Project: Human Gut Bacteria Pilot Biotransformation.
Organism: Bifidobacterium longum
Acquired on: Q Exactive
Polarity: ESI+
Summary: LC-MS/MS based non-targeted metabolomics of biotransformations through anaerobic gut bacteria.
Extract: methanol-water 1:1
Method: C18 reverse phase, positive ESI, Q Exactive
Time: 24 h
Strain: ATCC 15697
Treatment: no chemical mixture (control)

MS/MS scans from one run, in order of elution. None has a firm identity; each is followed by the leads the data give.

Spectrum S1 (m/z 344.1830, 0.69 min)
70.0660	65.19% = C4H8N+
71.0694	3.75%
72.0816	70.02% = C4H10N+
84.0452	5.73% = C4H6NO+
84.0816	5.48% = C5H10N+
86.0972	3.36%
102.0556	13.44% = C4H8NO2+
116.0712	100.00% = C5H10NO2+
118.0868	9.05% = C5H12NO2+
127.0870	5.50% = C6H11N2O+
128.0905	3.88%
129.1026	3.95%
150.0143	4.26%
160.0351	3.52%
164.9309	5.22%
176.0663	3.79%
181.0977	7.03% = C9H13N2O2+ loss of C6H13NO4
183.1135	5.82% = C9H15N2O2+ loss of C6H11NO4
191.0409	4.19%
191.0772	22.16%
199.1082	8.87% = C9H15N2O3+ loss of C6H11NO3
201.1239	44.51% = C9H17N2O3+ loss of C6H9NO3
209.0926	6.18% = C10H13N2O3+ loss of C5H13NO3
226.0450	4.55%
227.1032	16.17% = C10H15N2O4+ loss of C5H11NO2
229.1189	32.91% = C10H17N2O4+ loss of C5H9NO2
245.1339	4.29%
344.1783	5.25%
Ion C15H26N3O6+, likely [M+H]+ of C15H25N3O6; structure open. Likely class: Carboxylic acids and derivatives.

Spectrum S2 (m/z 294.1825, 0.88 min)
70.0660	5.16% = C4H8N+
72.0817	4.62% = C4H10N+
84.0816	100.00% = C5H10N+
86.0607	2.48%
86.0972	23.29% = C5H12N+
88.0400	7.61% = C3H6NO2+
97.0291	3.70%
101.1080	4.75% = C5H13N2+ loss of C10H11NO3
120.0814	5.90% = C8H10N+ loss of C7H14N2O3
127.0394	4.14% = C6H7O3+ loss of C9H17N3
128.1074	2.56%
129.1027	27.59% = C6H13N2O+ loss of C9H11NO2
130.0867	3.95%
132.1023	11.40% = C6H14NO2+ loss of C9H10N2O
140.1073	3.09%
144.1023	3.29%
147.1131	8.24% = C6H15N2O2+ loss of C9H9NO
158.1179	6.24% = C8H16NO2+ loss of C7H8N2O
161.0686	2.46%
186.1124	2.41%
210.1131	4.75% = C11H16NO3+ loss of C4H8N2
212.1286	10.07% = C11H18NO3+ loss of C4H6N2
230.1392	29.37%
248.1497	3.91%
258.1341	29.10%
276.1448	38.31%
277.1558	7.10% = C15H21N2O3+ loss of NH3
294.1819	13.06% = C15H24N3O3+ (precursor)
Ion C15H24N3O3+, likely [M+H]+ of C15H23N3O3; structure open.
Ranked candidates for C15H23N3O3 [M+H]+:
  Lysylphenylalanine, NCCCCC(N)C(=O)NC(Cc1ccccc1)C(=O)O: 47%
  phenylalanyllysine, NCCCCC(NC(=O)C(N)Cc1ccccc1)C(=O)O: 6%
  not listed: 47%

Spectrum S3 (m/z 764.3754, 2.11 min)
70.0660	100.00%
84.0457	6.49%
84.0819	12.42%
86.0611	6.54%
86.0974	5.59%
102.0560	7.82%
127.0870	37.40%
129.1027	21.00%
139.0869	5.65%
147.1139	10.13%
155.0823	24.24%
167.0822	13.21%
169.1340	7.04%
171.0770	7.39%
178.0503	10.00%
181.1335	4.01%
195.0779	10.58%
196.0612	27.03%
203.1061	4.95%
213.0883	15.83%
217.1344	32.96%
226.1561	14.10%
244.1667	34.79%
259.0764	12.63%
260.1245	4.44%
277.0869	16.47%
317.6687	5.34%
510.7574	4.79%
Fragments with one fitting formula: 171.0770 C7H11N2O3+, 169.1340 C9H17N2O+, 167.0822 C8H11N2O2+, 155.0823 C7H11N2O2+, 147.1139 C6H15N2O2+, 139.0869 C7H11N2O+, 129.1027 C6H13N2O+, 127.0870 C6H11N2O+. No formula scored well. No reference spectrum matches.

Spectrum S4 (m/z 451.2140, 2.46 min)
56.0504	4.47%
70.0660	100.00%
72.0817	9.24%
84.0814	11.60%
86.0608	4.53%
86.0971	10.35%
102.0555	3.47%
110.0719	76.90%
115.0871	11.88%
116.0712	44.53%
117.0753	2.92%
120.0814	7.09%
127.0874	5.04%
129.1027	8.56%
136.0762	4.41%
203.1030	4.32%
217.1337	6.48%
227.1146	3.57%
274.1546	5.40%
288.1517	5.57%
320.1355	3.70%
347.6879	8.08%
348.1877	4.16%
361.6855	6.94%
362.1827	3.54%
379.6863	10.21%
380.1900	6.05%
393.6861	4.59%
Fragments with one fitting formula: 129.1027 C6H13N2O+, 127.0874 C6H11N2O+, 120.0814 C8H10N+, 116.0712 C5H10NO2+, 115.0871 C5H11N2O+, 110.0719 C5H8N3+, 86.0971 C5H12N+, 84.0814 C5H10N+, 72.0817 C4H10N+, 70.0660 C4H8N+. Often a marker: 110.0719 (histidine immonium), 70.0660 (proline immonium); isomers are possible. Tentative formulas, best first: C28H27N4O2+ (79% of fragment height). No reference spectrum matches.

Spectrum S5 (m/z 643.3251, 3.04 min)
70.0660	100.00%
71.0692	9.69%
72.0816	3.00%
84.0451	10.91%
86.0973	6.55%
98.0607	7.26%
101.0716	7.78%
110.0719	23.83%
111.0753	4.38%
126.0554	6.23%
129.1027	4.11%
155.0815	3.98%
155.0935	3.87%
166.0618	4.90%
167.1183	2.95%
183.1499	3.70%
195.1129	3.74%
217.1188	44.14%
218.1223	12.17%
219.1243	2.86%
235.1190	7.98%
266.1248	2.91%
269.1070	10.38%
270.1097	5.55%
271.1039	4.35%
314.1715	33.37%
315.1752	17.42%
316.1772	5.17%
Fragments with one fitting formula: 126.0554 C6H8NO2+, 110.0719 C5H8N3+, 101.0716 C4H9N2O+, 98.0607 C5H8NO+, 86.0973 C5H12N+, 84.0451 C4H6NO+, 70.0660 C4H8N+. Often a marker: 110.0719 (histidine immonium), 70.0660 (proline immonium); isomers are possible. No formula scored well. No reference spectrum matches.

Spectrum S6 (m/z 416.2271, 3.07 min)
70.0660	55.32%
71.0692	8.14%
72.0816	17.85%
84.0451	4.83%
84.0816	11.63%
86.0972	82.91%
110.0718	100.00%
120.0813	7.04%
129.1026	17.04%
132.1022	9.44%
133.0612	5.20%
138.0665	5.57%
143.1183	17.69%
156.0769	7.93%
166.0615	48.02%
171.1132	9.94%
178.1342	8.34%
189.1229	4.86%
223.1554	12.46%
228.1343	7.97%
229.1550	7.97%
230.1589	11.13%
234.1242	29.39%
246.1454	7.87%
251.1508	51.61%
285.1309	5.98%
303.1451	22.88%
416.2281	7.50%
Fragments with one fitting formula: 171.1132 C8H15N2O2+, 156.0769 C6H10N3O2+, 143.1183 C7H15N2O+, 138.0665 C6H8N3O+, 132.1022 C6H14NO2+, 129.1026 C6H13N2O+, 120.0813 C8H10N+, 110.0718 C5H8N3+, 86.0972 C5H12N+, 84.0816 C5H10N+, 72.0816 C4H10N+, 70.0660 C4H8N+. Often a marker: 110.0718 (histidine immonium), 86.0972 (leucine or isoleucine immonium), 70.0660 (proline immonium); isomers are possible. No formula scored well. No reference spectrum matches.

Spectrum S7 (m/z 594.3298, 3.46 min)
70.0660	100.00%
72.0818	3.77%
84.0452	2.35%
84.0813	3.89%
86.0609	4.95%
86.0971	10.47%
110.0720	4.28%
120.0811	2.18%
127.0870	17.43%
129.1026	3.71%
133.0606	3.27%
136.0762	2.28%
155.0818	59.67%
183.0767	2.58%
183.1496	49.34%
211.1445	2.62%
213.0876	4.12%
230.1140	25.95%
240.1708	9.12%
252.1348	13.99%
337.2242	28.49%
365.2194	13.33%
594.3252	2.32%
Fragments with one fitting formula: 155.0818 C7H11N2O2+, 127.0870 C6H11N2O+, 86.0971 C5H12N+, 70.0660 C4H8N+. Often a marker: 70.0660 (proline immonium); isomers are possible. No formula scored well. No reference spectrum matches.

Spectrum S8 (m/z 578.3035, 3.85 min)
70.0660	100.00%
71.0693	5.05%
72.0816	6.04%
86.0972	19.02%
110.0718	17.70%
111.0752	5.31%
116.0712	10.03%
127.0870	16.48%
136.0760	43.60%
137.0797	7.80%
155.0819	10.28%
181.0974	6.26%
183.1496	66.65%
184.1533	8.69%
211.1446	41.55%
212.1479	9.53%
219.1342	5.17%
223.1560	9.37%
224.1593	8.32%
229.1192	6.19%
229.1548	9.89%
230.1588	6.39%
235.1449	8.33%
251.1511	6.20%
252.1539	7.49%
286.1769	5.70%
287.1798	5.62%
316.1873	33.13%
Fragments with one fitting formula: 155.0819 C7H11N2O2+, 136.0760 C8H10NO+, 127.0870 C6H11N2O+, 116.0712 C5H10NO2+, 110.0718 C5H8N3+, 86.0972 C5H12N+, 72.0816 C4H10N+, 70.0660 C4H8N+. Often a marker: 136.0760 (tyrosine immonium), 110.0718 (histidine immonium), 86.0972 (leucine or isoleucine immonium); isomers are possible. No formula scored well. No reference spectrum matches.

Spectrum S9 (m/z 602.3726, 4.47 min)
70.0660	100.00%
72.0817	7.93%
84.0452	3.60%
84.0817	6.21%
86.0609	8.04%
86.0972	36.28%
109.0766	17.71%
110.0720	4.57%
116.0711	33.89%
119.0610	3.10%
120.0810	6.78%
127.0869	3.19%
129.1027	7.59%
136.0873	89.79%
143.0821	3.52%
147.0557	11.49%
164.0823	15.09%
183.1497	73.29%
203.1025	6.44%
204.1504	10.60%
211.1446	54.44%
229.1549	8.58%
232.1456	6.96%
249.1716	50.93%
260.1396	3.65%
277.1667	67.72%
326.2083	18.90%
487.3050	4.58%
Fragments with one fitting formula: 136.0873 C7H10N3+, 129.1027 C6H13N2O+, 120.0810 C8H10N+, 116.0711 C5H10NO2+, 109.0766 C6H9N2+, 86.0972 C5H12N+, 86.0609 C4H8NO+. Often a marker: 86.0972 (leucine or isoleucine immonium); isomers are possible. No formula scored well. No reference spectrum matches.

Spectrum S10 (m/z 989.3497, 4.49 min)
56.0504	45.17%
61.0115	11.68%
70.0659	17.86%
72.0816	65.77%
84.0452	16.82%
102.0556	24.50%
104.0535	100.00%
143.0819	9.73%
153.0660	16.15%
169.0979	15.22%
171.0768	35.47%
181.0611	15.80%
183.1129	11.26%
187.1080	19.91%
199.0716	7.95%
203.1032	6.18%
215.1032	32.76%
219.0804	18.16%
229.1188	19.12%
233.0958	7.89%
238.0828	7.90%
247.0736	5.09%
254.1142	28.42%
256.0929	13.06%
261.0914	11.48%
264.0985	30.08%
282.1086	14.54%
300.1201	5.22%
Fragments with one fitting formula: 171.0768 C7H11N2O3+, 169.0979 C8H13N2O2+, 143.0819 C6H11N2O2+, 102.0556 C4H8NO2+, 84.0452 C4H6NO+, 72.0816 C4H10N+, 70.0659 C4H8N+. Often a marker: 84.0452 (glutamate or glutamine fragment), 70.0659 (proline immonium); isomers are possible. No formula scored well. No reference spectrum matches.

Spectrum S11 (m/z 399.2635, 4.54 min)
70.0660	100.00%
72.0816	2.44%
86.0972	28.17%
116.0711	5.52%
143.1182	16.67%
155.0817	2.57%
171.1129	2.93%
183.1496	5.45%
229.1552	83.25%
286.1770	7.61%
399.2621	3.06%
Fragments with one fitting formula: 143.1182 C7H15N2O+, 116.0711 C5H10NO2+, 86.0972 C5H12N+, 70.0660 C4H8N+. Often a marker: 86.0972 (leucine or isoleucine immonium), 70.0660 (proline immonium); isomers are possible. No formula scored well. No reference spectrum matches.

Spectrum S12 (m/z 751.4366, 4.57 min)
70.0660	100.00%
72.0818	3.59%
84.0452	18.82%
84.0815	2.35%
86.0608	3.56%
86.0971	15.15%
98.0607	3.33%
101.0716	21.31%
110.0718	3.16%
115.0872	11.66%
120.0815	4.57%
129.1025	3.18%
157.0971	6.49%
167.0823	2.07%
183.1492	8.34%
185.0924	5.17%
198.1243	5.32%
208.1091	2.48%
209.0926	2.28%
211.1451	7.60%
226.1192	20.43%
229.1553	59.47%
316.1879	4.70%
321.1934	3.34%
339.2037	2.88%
Fragments with one fitting formula: 115.0872 C5H11N2O+, 101.0716 C4H9N2O+, 86.0971 C5H12N+, 84.0452 C4H6NO+, 70.0660 C4H8N+. Often a marker: 86.0971 (leucine or isoleucine immonium), 84.0452 (glutamate or glutamine fragment), 70.0660 (proline immonium); isomers are possible. No formula scored well. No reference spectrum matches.

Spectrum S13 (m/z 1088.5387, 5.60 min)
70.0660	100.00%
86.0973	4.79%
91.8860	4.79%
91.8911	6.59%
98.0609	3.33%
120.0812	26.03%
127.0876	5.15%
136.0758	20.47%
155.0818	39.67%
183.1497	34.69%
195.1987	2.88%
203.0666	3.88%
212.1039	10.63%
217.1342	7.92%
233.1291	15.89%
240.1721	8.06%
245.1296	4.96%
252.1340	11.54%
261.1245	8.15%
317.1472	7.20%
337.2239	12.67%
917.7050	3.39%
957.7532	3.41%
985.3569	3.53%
Fragments with one fitting formula: 155.0818 C7H11N2O2+, 136.0758 C8H10NO+, 127.0876 C6H11N2O+, 120.0812 C8H10N+, 70.0660 C4H8N+. Often a marker: 136.0758 (tyrosine immonium), 120.0812 (phenylalanine immonium), 70.0660 (proline immonium); isomers are possible. No formula scored well. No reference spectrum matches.

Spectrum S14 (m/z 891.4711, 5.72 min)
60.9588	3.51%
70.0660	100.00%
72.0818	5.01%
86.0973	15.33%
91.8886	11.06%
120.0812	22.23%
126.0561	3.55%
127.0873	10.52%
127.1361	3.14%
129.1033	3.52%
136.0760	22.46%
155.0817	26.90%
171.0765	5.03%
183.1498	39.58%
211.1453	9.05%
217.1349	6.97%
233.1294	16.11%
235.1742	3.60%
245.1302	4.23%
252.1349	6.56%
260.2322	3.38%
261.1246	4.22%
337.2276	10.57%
Fragments with one fitting formula: 171.0765 C7H11N2O3+, 155.0817 C7H11N2O2+, 136.0760 C8H10NO+, 127.0873 C6H11N2O+, 120.0812 C8H10N+, 86.0973 C5H12N+, 70.0660 C4H8N+. Often a marker: 136.0760 (tyrosine immonium), 120.0812 (phenylalanine immonium), 86.0973 (leucine or isoleucine immonium); isomers are possible. No formula scored well. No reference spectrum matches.

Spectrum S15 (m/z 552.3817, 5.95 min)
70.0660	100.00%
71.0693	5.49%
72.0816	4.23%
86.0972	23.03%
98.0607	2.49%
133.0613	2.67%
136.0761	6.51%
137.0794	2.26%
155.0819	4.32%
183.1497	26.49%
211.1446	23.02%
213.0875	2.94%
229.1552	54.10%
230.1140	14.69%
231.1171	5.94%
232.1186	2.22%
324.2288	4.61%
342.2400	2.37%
Fragments with one fitting formula: 136.0761 C8H10NO+, 86.0972 C5H12N+, 70.0660 C4H8N+. Often a marker: 86.0972 (leucine or isoleucine immonium), 70.0660 (proline immonium); isomers are possible. Tentative formulas, best first: C33H50N3O4+ (94% of fragment height). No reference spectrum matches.
